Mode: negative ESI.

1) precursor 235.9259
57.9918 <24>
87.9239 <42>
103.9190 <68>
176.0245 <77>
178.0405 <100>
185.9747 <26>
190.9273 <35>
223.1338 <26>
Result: Reads as inorganic or metal-containing ion. Observed at 3.1 min. CE 21.5.

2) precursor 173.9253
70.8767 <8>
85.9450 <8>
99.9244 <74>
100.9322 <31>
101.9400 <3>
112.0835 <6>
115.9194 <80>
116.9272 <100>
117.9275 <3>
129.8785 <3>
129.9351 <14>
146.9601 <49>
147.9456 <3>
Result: Reads as inorganic or metal-containing ion. Observed at 3.1 min. CE 21.5.

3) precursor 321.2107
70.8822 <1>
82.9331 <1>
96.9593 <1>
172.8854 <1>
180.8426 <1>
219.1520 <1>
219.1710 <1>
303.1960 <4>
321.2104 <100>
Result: Tentative composition C16H33O4S-. This scan alone may not settle the call. Observed at 3.1 min. CE 21.5.

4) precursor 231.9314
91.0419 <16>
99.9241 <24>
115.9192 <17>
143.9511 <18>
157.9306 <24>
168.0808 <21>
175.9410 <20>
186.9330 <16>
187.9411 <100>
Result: Reads as inorganic or metal-containing ion. The spectrum may be mixed. Observed at 3.1 min. CE 21.5.

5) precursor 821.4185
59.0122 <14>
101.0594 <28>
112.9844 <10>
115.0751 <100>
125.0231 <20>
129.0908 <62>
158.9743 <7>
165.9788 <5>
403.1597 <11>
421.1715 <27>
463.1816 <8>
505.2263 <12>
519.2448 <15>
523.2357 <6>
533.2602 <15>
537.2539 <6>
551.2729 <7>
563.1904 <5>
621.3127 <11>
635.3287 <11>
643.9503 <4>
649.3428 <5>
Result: Tentative composition C39H65O18-. Observed at 3.1 min. CE 21.5.

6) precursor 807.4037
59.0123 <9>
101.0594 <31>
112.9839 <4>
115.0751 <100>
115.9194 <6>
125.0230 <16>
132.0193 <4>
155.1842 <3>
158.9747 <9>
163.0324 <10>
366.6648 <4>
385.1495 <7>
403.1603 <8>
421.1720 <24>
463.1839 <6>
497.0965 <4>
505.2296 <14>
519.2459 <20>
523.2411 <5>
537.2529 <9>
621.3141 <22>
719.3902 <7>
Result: Main product ions: 621.3141 C29H49O14-, 519.2459 C24H39O12-, 421.1720 C18H29O11-. C38H63O18-; most likely C37H62O16 as [M+HCOO]-. No structure assigned. Observed at 3.1 min. CE 21.5.

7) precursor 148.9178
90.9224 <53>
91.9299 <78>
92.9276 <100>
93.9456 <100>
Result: Reads as inorganic or metal-containing ion. Observed at 3.1 min. CE 21.5.

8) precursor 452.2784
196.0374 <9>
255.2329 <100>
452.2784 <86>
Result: Fragments: 255.2329 C16H31O2-, 196.0374 C5H11NO5P-. Likely the lipid LPE 16:0 (C21H44NO7P, [M-H]-). Observed at 3.1 min. CE 21.5.

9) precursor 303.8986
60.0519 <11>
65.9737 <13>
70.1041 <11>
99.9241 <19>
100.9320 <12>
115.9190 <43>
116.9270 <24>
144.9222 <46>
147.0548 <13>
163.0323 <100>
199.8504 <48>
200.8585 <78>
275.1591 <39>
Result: Reads as inorganic or metal-containing ion. Observed at 3.2 min. CE 21.5.

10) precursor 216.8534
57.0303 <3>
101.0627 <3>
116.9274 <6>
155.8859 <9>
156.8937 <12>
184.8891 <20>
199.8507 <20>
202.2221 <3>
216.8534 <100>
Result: Reads as inorganic or metal-containing ion. Observed at 3.2 min. CE 21.5.

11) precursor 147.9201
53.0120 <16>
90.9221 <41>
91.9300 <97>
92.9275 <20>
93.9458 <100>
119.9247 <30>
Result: Reads as inorganic or metal-containing ion. Observed at 3.2 min. CE 21.5.

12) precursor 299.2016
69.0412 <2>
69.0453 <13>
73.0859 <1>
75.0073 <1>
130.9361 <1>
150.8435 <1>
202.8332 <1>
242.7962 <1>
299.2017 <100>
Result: Tentative composition C20H27O2-. Another ion of the same compound would help confirm this. The spectrum may be mixed. Observed at 3.2 min. CE 21.5.

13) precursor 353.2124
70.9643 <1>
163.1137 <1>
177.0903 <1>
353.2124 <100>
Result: Tentative composition C23H29O3-. Observed at 3.2 min. CE 21.5.

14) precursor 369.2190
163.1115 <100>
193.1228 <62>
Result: Tentative composition C22H29N2O3-. This scan alone may not settle the call. The spectrum may be mixed. Observed at 3.2 min. CE 21.5.

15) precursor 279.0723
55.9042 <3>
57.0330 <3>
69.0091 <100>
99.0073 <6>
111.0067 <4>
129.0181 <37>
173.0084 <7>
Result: Tentative composition C10H15O9-. Some main peaks are unassigned, so the spectrum may be mixed. Observed at 3.2 min. CE 21.5.

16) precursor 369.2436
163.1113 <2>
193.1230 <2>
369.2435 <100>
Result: Tentative composition C24H33O3-. Observed at 3.2 min. CE 21.5.

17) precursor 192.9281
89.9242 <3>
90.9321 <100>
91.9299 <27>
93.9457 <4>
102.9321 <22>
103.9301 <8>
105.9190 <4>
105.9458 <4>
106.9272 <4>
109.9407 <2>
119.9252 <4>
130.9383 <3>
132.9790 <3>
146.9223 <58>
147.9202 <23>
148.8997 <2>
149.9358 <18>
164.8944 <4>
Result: Reads as inorganic or metal-containing ion. Observed at 3.3 min. CE 21.5.

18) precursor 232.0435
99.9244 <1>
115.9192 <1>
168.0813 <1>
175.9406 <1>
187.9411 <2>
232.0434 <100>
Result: Reads as inorganic or metal-containing ion. Observed at 3.3 min. CE 21.5.

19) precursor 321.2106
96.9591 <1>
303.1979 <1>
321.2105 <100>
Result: Tentative composition C16H33O4S-. This scan alone may not settle the call. Observed at 3.3 min. CE 21.5.

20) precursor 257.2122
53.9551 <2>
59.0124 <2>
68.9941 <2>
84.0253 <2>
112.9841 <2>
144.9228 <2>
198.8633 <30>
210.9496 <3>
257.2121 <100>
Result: Reads as inorganic or metal-containing ion. Observed at 3.3 min. CE 21.5.

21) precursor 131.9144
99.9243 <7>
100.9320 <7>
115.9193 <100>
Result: Reads as inorganic or metal-containing ion. This scan alone may not settle the call. Observed at 3.3 min. CE 21.5.

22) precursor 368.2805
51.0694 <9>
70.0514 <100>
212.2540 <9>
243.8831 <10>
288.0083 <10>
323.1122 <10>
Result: Tentative composition C21H38NO4-. This scan alone may not settle the call. Observed at 3.3 min. CE 21.5.

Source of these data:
Species: Solanum lycopersicum
MS platform: Thermo Q Exactive Plus Orbitrap
Study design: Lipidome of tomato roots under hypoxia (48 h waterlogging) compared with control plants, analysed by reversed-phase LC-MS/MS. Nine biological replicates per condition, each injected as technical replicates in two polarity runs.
Method: C30 reversed phase, negative mode
Extract: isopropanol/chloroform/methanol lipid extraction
Treatment: control (no waterlogging)
Strain: Moneymaker
Material: roots
Study: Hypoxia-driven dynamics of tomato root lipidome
